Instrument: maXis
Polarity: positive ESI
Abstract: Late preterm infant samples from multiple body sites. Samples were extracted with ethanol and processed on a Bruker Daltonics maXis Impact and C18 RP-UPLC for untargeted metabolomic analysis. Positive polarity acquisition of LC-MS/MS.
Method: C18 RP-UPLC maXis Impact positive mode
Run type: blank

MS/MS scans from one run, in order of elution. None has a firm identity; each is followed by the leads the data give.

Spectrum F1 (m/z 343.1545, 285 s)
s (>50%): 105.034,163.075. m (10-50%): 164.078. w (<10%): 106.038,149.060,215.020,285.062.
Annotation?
Tentatively Di(propylene glycol) dibenzoate, CC(COCC(C)OC(=O)c1ccccc1)OC(=O)c1ccccc1 (C20H22O5, [M+H]+). (p = 0.61).
Peak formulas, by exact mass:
  m/z 105.034 C7H5O+
  m/z 149.060 C9H9O2+
  m/z 163.075 C10H11O2+
Possible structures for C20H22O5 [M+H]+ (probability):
  Di(propylene glycol) dibenzoate, CC(COCC(C)OC(=O)c1ccccc1)OC(=O)c1ccccc1, p=0.61
  2-(2-benzoyloxypropoxy)propyl benzoate, CC(COC(=O)c1ccccc1)OCC(C)OC(=O)c1ccccc1, p=0.11
  3-(3-benzoyloxypropoxy)propyl benzoate, O=C(OCCCOCCCOC(=O)c1ccccc1)c1ccccc1, p=0.10
  2-(1-benzoyloxypropan-2-yloxy)propyl benzoate, CC(COC(=O)c1ccccc1)OC(C)COC(=O)c1ccccc1, p=0.09
  not listed, p=0.09

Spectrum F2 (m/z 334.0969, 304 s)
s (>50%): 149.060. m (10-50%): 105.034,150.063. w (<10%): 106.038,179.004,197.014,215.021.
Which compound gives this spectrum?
No confident match or formula.

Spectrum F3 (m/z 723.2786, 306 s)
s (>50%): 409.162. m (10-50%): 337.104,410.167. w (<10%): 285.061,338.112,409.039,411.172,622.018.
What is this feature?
Tentative formulas, best first: C42H43O11+ (94% of fragment height).

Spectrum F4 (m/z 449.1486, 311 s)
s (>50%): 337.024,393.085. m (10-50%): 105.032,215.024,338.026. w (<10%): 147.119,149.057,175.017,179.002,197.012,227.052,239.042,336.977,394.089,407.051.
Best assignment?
Tentative formulas, best first: C21H26N2O7P+ (85% of fragment height). Losses from the precursor: C4H8 to 393.085.

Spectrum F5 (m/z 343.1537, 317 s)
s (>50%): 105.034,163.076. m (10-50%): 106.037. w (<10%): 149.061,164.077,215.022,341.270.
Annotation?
Tentatively Di(propylene glycol) dibenzoate, CC(COCC(C)OC(=O)c1ccccc1)OC(=O)c1ccccc1 (C20H22O5, [M+H]+). Class: Benzene and substituted derivatives. (p = 0.61).
Peak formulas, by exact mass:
  m/z 105.034 C7H5O+
  m/z 149.061 C9H9O2+
  m/z 163.076 C10H11O2+
Possible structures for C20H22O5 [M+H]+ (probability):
  Di(propylene glycol) dibenzoate, CC(COCC(C)OC(=O)c1ccccc1)OC(=O)c1ccccc1, p=0.61
  2-(2-benzoyloxypropoxy)propyl benzoate, CC(COC(=O)c1ccccc1)OCC(C)OC(=O)c1ccccc1, p=0.11
  3-(3-benzoyloxypropoxy)propyl benzoate, O=C(OCCCOCCCOC(=O)c1ccccc1)c1ccccc1, p=0.10
  2-(1-benzoyloxypropan-2-yloxy)propyl benzoate, CC(COC(=O)c1ccccc1)OC(C)COC(=O)c1ccccc1, p=0.09
  not listed, p=0.09

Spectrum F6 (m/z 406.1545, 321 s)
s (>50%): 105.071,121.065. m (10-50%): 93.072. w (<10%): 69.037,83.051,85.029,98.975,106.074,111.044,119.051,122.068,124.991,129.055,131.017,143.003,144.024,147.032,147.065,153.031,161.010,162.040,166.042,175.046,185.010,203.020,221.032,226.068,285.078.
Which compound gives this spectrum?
Fragments with one fitting formula: 93.072 C7H9+, 85.029 C4H5O2+.

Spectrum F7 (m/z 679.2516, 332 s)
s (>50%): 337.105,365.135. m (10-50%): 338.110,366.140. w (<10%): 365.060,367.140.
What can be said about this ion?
Tentative formulas, best first: C40H39O10+ (100% of fragment height).

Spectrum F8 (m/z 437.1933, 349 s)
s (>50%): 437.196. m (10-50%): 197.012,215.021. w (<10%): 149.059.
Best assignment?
Ion formula probably C24H30NaO6+. This scan alone may not settle the call.
